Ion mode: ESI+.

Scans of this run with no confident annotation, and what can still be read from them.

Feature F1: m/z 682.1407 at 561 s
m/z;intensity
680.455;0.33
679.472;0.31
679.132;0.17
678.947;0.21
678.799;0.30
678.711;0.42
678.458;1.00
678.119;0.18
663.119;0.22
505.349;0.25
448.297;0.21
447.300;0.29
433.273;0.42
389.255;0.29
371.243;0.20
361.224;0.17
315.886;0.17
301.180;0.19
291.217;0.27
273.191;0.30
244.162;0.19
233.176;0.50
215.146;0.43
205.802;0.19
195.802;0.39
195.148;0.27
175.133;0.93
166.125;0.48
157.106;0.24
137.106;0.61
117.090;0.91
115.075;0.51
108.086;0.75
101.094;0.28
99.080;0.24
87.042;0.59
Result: Low-mass fragments fit 137.106 C8H13N2+, 115.075 C6H11O2+, 99.080 C6H11O+. No formula scored well. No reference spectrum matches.

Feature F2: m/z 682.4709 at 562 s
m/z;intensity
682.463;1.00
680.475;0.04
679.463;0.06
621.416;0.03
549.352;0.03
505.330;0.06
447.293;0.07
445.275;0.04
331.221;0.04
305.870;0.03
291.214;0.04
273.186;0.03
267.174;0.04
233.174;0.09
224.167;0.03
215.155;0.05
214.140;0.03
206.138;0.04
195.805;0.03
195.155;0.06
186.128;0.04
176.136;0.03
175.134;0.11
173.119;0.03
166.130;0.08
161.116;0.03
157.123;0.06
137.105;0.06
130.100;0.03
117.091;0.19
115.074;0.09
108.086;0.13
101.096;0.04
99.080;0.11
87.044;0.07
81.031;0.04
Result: Low-mass fragments fit 117.091 C6H13O2+, 87.044 C4H7O2+. No formula scored well. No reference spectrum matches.

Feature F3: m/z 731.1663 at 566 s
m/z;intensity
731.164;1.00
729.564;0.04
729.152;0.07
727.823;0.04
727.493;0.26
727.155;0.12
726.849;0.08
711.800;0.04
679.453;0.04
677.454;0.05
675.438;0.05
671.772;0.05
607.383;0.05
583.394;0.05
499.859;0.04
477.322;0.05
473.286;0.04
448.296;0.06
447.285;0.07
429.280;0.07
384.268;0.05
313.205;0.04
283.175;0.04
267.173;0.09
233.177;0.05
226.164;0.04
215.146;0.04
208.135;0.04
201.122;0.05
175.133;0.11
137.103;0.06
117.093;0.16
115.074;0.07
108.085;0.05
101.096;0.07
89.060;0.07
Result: Low-mass fragments fit 101.096 C6H13O+, 89.060 C4H9O2+. No formula scored well. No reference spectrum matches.

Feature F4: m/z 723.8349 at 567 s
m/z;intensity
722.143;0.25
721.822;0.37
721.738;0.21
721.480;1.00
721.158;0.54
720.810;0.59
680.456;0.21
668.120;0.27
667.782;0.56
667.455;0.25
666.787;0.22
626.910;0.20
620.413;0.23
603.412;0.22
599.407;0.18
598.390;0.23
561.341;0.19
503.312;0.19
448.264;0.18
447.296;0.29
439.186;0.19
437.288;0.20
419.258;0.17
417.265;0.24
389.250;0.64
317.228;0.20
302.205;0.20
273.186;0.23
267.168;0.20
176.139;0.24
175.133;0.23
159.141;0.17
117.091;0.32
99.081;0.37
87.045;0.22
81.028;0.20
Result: Low-mass fragments fit 117.091 C6H13O2+, 99.081 C6H11O+. No formula scored well. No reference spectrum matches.

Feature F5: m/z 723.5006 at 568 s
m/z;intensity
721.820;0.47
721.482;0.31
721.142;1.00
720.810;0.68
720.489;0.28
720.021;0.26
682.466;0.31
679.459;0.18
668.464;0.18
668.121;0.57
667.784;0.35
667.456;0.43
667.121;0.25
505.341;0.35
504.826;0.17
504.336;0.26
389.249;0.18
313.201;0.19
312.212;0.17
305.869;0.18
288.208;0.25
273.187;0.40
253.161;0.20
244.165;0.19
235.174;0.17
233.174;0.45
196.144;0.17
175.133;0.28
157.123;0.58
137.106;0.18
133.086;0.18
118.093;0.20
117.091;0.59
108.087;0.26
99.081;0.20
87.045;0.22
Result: Low-mass fragments fit 137.106 C8H13N2+, 133.086 C6H13O3+, 117.091 C6H13O2+, 99.081 C6H11O+. No formula scored well. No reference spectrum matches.

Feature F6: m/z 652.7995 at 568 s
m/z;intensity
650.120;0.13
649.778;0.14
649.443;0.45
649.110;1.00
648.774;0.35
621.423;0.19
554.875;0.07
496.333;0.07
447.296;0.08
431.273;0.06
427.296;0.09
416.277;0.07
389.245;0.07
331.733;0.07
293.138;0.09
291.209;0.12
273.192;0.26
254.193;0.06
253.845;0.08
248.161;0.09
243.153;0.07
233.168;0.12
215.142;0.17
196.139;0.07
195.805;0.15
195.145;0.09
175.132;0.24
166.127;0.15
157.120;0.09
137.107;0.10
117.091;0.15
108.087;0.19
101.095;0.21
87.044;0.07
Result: Low-mass fragments fit 137.107 C8H13N2+, 117.091 C6H13O2+, 87.044 C4H7O2+. No formula scored well. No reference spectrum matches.

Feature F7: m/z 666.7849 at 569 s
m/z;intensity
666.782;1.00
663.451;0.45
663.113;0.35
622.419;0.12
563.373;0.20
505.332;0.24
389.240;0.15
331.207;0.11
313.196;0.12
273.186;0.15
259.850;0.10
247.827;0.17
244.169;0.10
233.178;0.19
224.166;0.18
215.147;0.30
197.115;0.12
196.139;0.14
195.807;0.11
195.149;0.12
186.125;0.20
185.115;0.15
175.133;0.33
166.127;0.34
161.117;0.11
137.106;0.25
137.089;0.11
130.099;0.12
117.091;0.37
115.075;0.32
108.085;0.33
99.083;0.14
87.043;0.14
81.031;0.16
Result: Low-mass fragments fit 137.106 C8H13N2+, 117.091 C6H13O2+, 115.075 C6H11O2+, 87.043 C4H7O2+. No formula scored well. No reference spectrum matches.

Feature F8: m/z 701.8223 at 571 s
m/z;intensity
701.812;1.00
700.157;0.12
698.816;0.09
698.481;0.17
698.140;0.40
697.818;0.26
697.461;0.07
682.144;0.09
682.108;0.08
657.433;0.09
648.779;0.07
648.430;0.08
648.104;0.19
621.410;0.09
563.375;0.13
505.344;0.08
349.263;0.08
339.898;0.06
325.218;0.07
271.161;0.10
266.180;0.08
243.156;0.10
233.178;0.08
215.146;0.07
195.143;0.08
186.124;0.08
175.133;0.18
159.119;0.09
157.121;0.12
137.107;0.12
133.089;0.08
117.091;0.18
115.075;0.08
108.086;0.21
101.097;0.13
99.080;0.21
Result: Low-mass fragments fit 137.107 C8H13N2+, 117.091 C6H13O2+. No formula scored well. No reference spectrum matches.

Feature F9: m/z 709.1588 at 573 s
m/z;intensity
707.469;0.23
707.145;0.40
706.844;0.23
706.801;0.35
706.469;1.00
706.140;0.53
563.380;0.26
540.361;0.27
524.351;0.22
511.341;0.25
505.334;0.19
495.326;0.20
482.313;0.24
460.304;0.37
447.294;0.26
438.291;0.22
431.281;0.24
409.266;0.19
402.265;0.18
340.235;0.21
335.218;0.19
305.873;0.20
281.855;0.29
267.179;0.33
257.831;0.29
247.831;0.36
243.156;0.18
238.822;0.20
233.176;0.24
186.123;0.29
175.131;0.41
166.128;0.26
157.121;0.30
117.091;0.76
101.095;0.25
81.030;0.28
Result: No formula scored well. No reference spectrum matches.

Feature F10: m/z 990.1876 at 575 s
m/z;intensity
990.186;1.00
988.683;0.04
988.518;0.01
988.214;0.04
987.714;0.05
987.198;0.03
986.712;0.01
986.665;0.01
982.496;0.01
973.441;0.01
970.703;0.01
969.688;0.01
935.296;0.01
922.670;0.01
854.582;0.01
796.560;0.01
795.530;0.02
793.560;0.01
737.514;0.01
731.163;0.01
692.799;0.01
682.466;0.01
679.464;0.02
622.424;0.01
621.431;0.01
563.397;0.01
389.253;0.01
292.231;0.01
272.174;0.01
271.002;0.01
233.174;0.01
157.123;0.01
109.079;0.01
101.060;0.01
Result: Low-mass fragments fit 157.123 C9H17O2+, 101.060 C5H9O2+. No formula scored well. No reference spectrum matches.

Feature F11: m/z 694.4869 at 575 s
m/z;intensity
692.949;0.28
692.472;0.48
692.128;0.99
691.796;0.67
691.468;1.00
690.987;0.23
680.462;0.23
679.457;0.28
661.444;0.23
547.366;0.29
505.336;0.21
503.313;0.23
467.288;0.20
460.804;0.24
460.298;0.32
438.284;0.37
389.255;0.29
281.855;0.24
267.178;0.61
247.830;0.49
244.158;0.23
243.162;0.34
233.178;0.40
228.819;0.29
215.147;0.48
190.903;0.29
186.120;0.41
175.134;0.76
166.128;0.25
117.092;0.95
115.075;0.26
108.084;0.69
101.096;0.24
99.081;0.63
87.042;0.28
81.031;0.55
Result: Low-mass fragments fit 101.096 C6H13O+, 99.081 C6H11O+. No formula scored well. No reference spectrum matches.

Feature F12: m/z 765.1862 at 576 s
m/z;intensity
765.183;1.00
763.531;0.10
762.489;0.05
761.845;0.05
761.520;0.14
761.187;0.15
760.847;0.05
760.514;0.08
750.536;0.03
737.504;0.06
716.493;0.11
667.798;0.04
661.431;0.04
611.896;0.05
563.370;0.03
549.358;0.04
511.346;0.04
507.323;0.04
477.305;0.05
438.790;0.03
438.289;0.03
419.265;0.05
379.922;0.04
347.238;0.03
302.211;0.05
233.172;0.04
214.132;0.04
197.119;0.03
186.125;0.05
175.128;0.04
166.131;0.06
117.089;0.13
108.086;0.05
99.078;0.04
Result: Ion formula probably C32H38NaO20+. This scan alone may not settle the call.

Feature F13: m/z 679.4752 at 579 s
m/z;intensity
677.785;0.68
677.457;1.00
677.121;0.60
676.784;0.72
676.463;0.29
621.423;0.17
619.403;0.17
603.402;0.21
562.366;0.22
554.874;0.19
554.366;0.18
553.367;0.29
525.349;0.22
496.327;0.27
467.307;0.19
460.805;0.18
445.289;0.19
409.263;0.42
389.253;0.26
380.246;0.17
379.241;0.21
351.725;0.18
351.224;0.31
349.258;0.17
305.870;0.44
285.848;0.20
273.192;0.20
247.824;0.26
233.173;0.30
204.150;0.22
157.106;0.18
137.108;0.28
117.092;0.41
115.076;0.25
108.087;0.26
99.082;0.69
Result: Low-mass fragments fit 137.108 C8H13N2+, 115.076 C6H11O2+. No formula scored well. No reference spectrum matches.

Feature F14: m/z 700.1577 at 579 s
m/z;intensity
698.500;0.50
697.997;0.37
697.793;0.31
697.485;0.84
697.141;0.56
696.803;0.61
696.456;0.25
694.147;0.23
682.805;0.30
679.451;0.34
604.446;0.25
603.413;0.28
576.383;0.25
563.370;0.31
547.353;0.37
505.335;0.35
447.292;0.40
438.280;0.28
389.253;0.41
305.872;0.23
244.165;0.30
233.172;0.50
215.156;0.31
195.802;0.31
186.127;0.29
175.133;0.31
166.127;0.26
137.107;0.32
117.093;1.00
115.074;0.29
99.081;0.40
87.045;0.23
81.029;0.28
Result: Low-mass fragments fit 137.107 C8H13N2+, 99.081 C6H11O+, 87.045 C4H7O2+. No formula scored well. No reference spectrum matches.

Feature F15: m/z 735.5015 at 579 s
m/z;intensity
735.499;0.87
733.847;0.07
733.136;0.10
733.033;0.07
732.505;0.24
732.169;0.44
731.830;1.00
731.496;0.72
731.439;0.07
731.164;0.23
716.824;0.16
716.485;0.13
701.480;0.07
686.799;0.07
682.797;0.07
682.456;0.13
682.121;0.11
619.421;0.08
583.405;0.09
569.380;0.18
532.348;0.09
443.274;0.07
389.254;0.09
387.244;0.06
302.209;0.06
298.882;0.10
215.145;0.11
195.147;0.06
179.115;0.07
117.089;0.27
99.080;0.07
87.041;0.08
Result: Ion formula probably C42H71O10+. This scan alone may not settle the call. Much of the strong signal is not assigned to this ion.

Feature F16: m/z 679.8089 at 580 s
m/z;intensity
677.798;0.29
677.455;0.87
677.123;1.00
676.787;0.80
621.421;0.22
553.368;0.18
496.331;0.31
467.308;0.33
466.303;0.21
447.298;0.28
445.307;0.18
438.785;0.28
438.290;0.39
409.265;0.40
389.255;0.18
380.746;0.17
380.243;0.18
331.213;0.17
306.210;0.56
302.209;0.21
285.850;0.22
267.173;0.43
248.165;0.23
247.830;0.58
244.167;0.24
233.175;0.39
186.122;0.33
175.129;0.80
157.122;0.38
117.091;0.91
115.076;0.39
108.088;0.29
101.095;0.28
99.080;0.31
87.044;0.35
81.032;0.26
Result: Low-mass fragments fit 157.122 C9H17O2+, 117.091 C6H13O2+, 115.076 C6H11O2+, 99.080 C6H11O+, 87.044 C4H7O2+. No formula scored well. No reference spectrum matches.
